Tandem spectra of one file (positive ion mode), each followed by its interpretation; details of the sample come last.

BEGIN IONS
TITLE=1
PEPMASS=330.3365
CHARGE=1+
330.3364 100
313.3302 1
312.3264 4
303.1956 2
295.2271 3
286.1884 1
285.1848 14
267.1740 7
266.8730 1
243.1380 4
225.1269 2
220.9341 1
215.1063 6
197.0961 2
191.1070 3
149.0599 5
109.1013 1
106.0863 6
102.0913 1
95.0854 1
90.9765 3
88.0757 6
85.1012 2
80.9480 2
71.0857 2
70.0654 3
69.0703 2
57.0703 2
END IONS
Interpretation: Ion formula C20H44NO2+; adduct and structure open. tR 5.2 min.

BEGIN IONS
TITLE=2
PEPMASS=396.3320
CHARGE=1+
379.3041 26
293.1800 5
286.1519 5
269.7746 5
239.1487 15 C10H23O6+
229.2163 6
177.1125 6 C8H17O4+
136.9638 4
133.0861 52 C6H13O3+
125.9070 5
90.9768 5
90.0632 7
89.0597 100 C4H9O2+
85.1013 22 C6H13+
80.9481 5
71.0857 25 C5H11+
57.0704 22 C4H9+
END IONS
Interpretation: Tentatively 2-[2-[2-[2-(2-decoxyethoxy)ethoxy]ethoxy]ethoxy]ethanol, CCCCCCCCCCOCCOCCOCCOCCOCCO or a related isomer (C20H42O6, [M+NH4]+). Likely class: Organooxygen compounds. tR 5.4 min.
Possible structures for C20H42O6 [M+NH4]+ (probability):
- 2-[2-[2-[2-(2-decoxyethoxy)ethoxy]ethoxy]ethoxy]ethanol, CCCCCCCCCCOCCOCCOCCOCCOCCO: 0.51
- CCCCC(C)CCCCOCCOCCOCCOCCOCCO: 0.06
- CCCCCCC(C)CCOCCOCCOCCOCCOCCO: 0.05
- CC(C)CCCCCCCOCCOCCOCCOCCOCCO: 0.04
- CCCCCC(C)CCCOCCOCCOCCOCCOCCO: 0.04
- other: 0.30

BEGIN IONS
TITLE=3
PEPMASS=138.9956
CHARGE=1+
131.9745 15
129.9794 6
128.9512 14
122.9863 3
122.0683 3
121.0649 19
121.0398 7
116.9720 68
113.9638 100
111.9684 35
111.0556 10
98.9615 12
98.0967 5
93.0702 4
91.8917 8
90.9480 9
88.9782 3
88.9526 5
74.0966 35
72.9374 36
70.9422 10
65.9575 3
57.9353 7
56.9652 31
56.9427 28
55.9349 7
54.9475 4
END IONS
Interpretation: Likely inorganic or metal-containing ion. tR 5.2 min.

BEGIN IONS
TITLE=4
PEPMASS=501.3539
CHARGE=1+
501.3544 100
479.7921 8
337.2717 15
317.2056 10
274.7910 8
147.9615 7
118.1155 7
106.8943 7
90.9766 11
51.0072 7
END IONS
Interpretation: Best ion formula, uncertain: C29H50NaO5+. This ion alone may not settle the call. tR 5.3 min.

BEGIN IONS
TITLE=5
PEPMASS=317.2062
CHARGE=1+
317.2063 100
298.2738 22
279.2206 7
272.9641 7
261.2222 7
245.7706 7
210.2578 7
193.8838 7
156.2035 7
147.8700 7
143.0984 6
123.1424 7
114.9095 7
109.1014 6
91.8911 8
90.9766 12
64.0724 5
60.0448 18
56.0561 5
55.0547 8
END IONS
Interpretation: Fragments with one fitting formula: 109.1014 C8H13+, 60.0448 C2H6NO+, 55.0547 C4H7+. Formula: undetermined. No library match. tR 5.4 min.

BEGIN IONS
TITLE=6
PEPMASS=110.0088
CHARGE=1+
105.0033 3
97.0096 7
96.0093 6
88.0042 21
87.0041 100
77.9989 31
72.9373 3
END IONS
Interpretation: Reads as magnesium adduct ion (MgC3H4NO2+). tR 5.3 min.

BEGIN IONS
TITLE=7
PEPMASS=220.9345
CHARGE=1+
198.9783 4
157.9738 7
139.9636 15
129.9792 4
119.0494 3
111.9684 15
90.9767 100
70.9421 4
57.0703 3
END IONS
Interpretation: Likely inorganic or metal-containing ion. tR 5.4 min.

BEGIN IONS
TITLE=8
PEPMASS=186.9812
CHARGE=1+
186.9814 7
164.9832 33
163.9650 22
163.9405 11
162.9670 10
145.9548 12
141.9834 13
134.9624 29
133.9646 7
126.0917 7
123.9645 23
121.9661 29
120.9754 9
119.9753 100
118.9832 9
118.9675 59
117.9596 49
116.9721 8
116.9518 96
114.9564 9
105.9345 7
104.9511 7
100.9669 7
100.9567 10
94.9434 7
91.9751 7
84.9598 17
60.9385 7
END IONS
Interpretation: Likely inorganic or metal-containing ion. tR 5.2 min.

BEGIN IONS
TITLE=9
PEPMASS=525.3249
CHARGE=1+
422.6700 6
363.3470 6
318.8967 6
291.3432 5
245.0482 36 C10H13O5S+
236.7553 5
221.1530 6 C14H21O2+
183.9723 6
166.0943 13
165.0912 100 C10H13O2+
149.0961 12 C10H13O+
133.0862 10
132.9630 5
109.1012 8 C8H13+
96.9335 5
96.9286 5
95.0854 7 C7H11+
91.8908 15
90.9767 7
82.0754 5
81.0702 10 C6H9+
66.0601 5
62.9392 5
56.9969 4 C2HO2+
END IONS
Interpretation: Best ion formula, uncertain: C29H49O6S+. tR 5.3 min.

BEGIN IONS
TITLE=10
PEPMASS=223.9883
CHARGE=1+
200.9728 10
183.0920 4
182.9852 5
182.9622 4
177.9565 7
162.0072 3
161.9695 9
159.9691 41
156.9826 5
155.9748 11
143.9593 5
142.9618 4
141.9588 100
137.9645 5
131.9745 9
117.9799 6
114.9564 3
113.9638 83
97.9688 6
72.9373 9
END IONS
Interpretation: Likely inorganic or metal-containing ion. tR 5.4 min.

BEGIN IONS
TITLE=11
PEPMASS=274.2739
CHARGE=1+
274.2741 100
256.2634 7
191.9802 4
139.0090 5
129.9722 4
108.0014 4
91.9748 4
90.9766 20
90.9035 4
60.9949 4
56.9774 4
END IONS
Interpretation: Best ion formula, uncertain: C16H36NO2+. tR 5.3 min.

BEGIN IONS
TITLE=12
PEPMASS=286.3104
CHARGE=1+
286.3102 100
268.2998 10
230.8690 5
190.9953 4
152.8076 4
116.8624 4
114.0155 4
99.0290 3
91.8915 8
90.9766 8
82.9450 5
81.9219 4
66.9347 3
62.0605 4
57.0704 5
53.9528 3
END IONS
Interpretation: Best ion formula, uncertain: C18H40NO+. tR 5.2 min.

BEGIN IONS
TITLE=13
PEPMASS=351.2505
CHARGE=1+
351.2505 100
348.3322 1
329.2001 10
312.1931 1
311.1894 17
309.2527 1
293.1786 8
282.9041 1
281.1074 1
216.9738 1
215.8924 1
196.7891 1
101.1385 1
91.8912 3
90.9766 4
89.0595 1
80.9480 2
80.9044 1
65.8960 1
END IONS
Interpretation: Ion formula C19H36NaO4+; adduct and structure open. This ion alone may not settle the call. tR 5.3 min.

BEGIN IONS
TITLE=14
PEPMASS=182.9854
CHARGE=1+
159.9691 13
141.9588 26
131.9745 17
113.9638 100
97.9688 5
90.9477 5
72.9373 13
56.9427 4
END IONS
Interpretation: Likely inorganic or metal-containing ion. tR 5.3 min.

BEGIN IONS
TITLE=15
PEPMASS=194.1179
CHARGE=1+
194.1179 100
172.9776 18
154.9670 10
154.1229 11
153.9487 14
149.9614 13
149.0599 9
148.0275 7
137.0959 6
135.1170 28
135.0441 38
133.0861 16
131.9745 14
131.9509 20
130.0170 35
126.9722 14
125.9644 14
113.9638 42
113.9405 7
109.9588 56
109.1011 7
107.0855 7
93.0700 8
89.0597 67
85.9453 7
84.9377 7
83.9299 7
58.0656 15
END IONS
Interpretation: Best ion formula, uncertain: C11H16NO2+. tR 5.3 min.

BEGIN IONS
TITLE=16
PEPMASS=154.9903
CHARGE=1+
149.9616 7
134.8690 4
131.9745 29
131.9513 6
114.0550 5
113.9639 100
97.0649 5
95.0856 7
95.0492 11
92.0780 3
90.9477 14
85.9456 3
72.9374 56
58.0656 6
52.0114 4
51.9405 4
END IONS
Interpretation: Likely inorganic or metal-containing ion. tR 5.4 min.

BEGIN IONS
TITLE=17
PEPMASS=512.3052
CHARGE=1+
441.5384 4
387.2882 6 C25H39O3+
378.8331 4
374.2378 4
362.2362 7 C18H36NO4S+
292.3394 4
231.9340 4
191.1066 19 C12H15O2+
189.1280 8 C13H17O+
175.1115 9 C12H15O+
163.1481 4
161.0960 7 C11H13O+
152.0789 12
151.0755 100 C9H11O2+
136.0553 4
134.1276 3
133.0861 3
126.0221 63 C2H8NO3S+
123.0806 5 C8H11O+
108.0114 4
107.0854 4
96.1285 3
90.9767 11
END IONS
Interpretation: Likely formula C27H45NO6S ([M+H]+, ion C27H46NO6S+). tR 5.2 min.
Possible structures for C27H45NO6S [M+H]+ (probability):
- Cc1c(O)cc2c(c1C)OC(C)(CCCC(C)CCCC(C)CCC(=O)NCCS(=O)(=O)O)CC2 (in silico): 0.17
- other: 0.83

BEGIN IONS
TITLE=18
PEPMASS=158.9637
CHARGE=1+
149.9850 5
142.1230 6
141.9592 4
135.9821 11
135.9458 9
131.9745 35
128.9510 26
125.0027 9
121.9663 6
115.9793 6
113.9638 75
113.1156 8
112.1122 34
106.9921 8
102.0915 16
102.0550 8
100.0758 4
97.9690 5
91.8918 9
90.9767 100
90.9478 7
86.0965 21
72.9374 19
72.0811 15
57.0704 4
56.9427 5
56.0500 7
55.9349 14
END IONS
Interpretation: Likely inorganic or metal-containing ion. tR 5.3 min.

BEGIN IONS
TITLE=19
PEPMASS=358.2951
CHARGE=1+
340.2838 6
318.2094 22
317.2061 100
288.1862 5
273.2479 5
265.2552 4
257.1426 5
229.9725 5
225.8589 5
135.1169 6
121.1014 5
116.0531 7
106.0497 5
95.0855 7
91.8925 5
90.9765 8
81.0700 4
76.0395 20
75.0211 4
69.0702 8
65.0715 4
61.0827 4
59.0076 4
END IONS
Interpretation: Ion formula C20H40NO4+; adduct and structure open. A better scan would help confirm this. Some main peaks are unassigned, so the spectrum may be mixed. tR 5.3 min.

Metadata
Organism: Homo sapiens
Instrument: Q Exactive
Study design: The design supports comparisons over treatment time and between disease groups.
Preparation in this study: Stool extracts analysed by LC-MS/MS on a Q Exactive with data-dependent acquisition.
Clinical group: Crohn's disease
Material: feces
Time: week 14
Data set: Untargeted Metabolomics Samples UCSD
Tags: untargeted metabolomics, LCMS
